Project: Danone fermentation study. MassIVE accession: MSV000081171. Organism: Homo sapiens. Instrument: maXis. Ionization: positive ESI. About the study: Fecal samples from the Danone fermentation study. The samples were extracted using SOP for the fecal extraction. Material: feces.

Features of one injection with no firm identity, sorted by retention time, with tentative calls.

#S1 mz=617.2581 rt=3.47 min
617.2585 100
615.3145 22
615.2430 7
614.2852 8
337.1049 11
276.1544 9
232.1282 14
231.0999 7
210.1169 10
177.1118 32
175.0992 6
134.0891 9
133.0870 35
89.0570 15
Ion formula probably C30H42NaO12+. This scan alone may not settle the call.

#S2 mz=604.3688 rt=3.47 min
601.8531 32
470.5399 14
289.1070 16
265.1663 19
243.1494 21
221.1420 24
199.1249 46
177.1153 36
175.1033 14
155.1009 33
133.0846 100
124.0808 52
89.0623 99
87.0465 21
Ion formula C30H54NO11+; adduct and structure open. This scan alone may not settle the call. Much of the strong signal is not assigned to this ion.

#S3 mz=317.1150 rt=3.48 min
317.1129 4 precursor
315.1725 9
185.0393 4
150.0645 20
149.0595 100 C9H9O2+
107.0492 5 C7H7O+
105.0335 14 C7H5O+
Likely formula C15H21ClO5 ([M+H]+, ion C15H22ClO5+). This scan alone may not settle the call. (p = 0.79).
Structure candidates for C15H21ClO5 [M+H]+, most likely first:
2-[2-[2-(2-chloroethoxy)ethoxy]ethoxy]ethyl benzoate, O=C(OCCOCCOCCOCCCl)c1ccccc1 (in silico), p=0.10
other, p=0.90

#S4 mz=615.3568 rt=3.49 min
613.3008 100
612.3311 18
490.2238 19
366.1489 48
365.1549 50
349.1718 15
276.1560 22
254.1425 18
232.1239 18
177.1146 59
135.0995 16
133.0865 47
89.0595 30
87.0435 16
Fragments with one fitting formula: 133.0865 C6H13O3+, 89.0595 C4H9O2+, 87.0435 C4H7O2+.

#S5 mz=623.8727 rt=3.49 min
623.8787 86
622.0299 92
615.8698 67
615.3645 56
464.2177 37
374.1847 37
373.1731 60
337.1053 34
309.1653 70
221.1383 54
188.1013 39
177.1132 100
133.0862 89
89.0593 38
Fragments with one fitting formula: 133.0862 C6H13O3+, 89.0593 C4H9O2+.

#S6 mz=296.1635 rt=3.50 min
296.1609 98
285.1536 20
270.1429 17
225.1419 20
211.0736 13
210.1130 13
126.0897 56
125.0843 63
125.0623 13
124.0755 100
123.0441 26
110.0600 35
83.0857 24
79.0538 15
Fragments with one fitting formula: 124.0755 C7H10NO+, 123.0441 C7H7O2+, 110.0600 C6H8NO+, 83.0857 C6H11+, 79.0538 C6H7+.

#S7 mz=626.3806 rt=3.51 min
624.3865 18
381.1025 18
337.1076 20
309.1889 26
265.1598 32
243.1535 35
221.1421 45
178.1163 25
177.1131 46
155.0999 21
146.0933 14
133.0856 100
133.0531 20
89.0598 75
Fragments with one fitting formula: 89.0598 C4H9O2+.

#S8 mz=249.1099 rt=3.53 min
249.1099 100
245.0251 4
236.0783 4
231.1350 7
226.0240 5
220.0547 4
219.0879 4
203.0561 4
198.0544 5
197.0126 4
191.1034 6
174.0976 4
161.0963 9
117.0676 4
Ion formula probably C12H18NaO4+.

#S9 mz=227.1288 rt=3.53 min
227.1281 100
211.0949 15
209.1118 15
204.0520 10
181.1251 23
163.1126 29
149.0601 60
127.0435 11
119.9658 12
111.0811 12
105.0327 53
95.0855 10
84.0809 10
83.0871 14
Losses from the precursor: CH2O2 + H2O to 163.1126, C5H8O4 to 95.0855. Fragments with one fitting formula: 111.0811 C7H11O+, 95.0855 C7H11+, 84.0809 C5H10N+.

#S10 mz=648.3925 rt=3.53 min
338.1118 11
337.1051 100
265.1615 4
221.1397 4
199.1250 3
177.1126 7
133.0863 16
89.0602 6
Fragments with one fitting formula: 133.0863 C6H13O3+, 89.0602 C4H9O2+.

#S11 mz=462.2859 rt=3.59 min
233.0816 17 C13H13O4+
221.1422 20
199.1199 12
178.1182 16
177.1124 50
155.0961 26
146.0971 33 C10H12N+
133.0856 100
124.0802 27
117.0914 12 C6H13O2+
102.0686 48
89.0596 81
87.0414 14
80.0547 13
Ion formula probably C26H40NO6+. (p = 0.86)

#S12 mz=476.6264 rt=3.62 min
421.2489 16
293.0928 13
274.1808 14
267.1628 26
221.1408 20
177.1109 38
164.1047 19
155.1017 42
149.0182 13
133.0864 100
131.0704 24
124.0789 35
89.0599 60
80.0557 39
Fragments with one fitting formula: 133.0864 C6H13O3+, 131.0704 C6H11O3+, 89.0599 C4H9O2+.

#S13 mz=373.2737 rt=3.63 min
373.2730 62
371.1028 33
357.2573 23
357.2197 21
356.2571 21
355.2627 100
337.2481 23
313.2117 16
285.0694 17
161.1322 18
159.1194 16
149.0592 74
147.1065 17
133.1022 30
Ion formula C24H37O3+; adduct and structure open.

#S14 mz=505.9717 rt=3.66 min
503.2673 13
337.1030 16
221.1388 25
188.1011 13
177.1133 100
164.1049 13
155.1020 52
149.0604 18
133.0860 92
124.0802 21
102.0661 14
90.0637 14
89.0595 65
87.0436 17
Fragments with one fitting formula: 133.0860 C6H13O3+, 102.0661 C3H8N3O+, 89.0595 C4H9O2+, 87.0436 C4H7O2+.

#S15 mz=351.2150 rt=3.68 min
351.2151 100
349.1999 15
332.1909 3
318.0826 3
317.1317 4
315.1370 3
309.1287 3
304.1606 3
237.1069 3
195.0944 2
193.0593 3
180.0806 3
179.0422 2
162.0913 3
Ion formula probably C20H31O5+. This scan alone may not settle the call.

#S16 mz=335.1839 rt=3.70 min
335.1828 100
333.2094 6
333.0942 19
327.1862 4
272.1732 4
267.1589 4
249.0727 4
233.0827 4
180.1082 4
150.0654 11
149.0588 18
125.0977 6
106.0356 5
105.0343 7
Unassigned.

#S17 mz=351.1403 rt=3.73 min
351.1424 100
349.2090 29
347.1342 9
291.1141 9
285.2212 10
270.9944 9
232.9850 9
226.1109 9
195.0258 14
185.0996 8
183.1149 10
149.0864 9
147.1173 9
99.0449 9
Fragments with one fitting formula: 147.1173 C11H15+.

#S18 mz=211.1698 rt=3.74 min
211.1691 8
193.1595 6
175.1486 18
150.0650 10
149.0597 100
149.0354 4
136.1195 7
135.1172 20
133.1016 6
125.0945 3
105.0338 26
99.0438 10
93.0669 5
Likely formula C13H22O2 ([M+H]+, ion C13H23O2+). Much of the strong signal is not assigned to this ion.

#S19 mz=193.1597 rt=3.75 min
193.1567 49 precursor
189.0381 7
175.1476 63 C13H19+
174.1397 7
158.0627 6
152.0793 8
137.0851 8
135.1163 100 C10H15+
134.1068 12
133.0995 30
123.1163 11 C9H15+
119.0814 6
107.0847 17 C8H11+
105.0314 6
Ion formula C13H21O+; adduct and structure open. This scan alone may not settle the call. (p = 0.92).
Structure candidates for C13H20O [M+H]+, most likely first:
1-(3-methyl-6-prop-1-en-2-ylcyclohex-2-en-1-yl)propan-2-one, C=C(C)C1CCC(C)=CC1CC(C)=O, p=0.07
CC(=O)CCC1=C(C)C=CCC1(C)C, p=0.06
other, p=0.87

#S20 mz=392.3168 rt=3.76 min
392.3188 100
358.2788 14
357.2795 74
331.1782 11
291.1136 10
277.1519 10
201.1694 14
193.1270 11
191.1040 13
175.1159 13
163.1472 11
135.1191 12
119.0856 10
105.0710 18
Losses from the precursor: H2O + NH3 to 357.2795. Fragments with one fitting formula: 119.0856 C9H11+. Candidate ion formulas, none certain: C24H42NO3+ (score 0.17, explains 25%).

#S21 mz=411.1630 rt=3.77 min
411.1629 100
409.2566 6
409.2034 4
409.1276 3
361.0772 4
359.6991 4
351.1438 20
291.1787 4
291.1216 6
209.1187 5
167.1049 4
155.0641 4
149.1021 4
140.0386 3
Ion formula probably C18H28NaO9+.

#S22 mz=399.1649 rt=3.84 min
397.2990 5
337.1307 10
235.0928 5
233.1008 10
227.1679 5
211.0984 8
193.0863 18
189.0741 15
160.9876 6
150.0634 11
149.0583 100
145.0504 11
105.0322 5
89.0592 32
Ion formula probably C19H27O9+. This scan alone may not settle the call.

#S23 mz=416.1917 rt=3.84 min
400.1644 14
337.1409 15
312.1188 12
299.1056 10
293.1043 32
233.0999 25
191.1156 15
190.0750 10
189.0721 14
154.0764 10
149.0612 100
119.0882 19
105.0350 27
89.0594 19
Ion formula probably C20H26N5O5+. This scan alone may not settle the call.

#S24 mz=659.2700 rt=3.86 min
460.1649 4
365.1293 5 C11H25O13+
344.1093 4
343.1031 26 C15H19O9+
325.0935 6
307.8514 3
280.1263 4
261.1210 4
199.0574 8
182.0545 11
181.0498 100 C9H9O4+
163.0808 4
149.0565 4
137.0588 4 C8H9O2+
Ion formula probably C34H43O13+. (p = 0.83)

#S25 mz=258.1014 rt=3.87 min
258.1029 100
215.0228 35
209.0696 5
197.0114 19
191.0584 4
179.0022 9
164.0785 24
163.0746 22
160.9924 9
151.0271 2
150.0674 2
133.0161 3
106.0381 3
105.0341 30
Likely calcium adduct ion: CaC10H20NO4+. (p = 0.52)

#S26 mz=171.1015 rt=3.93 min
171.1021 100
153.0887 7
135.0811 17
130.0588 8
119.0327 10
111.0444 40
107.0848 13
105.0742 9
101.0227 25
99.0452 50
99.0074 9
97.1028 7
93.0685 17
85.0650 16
Ion formula C9H15O3+; adduct and structure open. This scan alone may not settle the call.

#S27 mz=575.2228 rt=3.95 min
460.1682 4
358.0786 4
339.1089 4 C16H19O8+
338.1091 16
337.1039 100 C18H18NaO5+
262.1134 6
261.1104 50 C13H18NaO4+
Ion formula probably C31H36NaO9+. (p = 0.60)

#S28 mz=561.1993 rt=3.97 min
516.1971 10
515.1963 27 C28H27F4N2O3+
342.0921 21
341.0903 99
324.0826 14
323.0800 100
314.1017 6 C12H16F4NO4+
313.0950 31
295.0838 23 C17H13NO4+•
261.1057 5
215.0225 32 C8H6FNO5+•
197.0114 25
179.0025 24 C5H3F2NO4+•
160.9914 10 C5HF2NO3+•
Ion formula probably C29H29F4N2O5+. This scan alone may not settle the call. (p = 0.72)

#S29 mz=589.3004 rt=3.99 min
589.3027 100 precursor
466.2331 31 C26H32N3O5+
465.2246 32 C26H31N3O5+•
464.2199 52
421.2325 14 C22H33N2O6+
406.2107 22 C21H30N2O6+•
392.1995 10
353.2308 8 C18H31N3O4+•
348.2070 19 C22H26N3O+
347.1963 10
346.1914 28 C22H24N3O+
333.1851 19 C23H25O2+
299.1375 21 C14H21NO6+•
261.1111 18 C13H15N3O3+•
Likely formula C33H40N4O6 ([M+H]+, ion C33H41N4O6+). Class: Tetrapyrroles and derivatives. (p = 0.82).
Structure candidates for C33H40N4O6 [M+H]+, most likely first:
CC=C1C(=CC2=NC(=Cc3[nH]c(CC4NC(=O)C(CC)=C4C)c(C)c3CCC(=O)O)C(CCC(=O)O)=C2C)NC(=O)C1C (in silico), p=0.13
other, p=0.87
